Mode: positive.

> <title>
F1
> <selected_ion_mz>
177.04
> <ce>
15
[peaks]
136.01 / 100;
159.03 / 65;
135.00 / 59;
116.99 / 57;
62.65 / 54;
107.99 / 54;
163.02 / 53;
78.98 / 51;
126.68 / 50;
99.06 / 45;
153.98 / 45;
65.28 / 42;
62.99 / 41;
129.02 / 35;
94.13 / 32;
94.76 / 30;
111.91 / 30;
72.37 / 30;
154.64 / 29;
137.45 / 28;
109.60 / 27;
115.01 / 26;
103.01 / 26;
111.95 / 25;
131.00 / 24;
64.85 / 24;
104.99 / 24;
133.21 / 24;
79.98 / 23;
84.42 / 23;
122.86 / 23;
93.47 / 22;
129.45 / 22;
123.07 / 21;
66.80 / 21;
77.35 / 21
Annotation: Ion formula probably C6H9O6+. This spectrum alone may not be enough to confirm it. RT 130 s.

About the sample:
MS platform: Waters SYNAPT G2-S
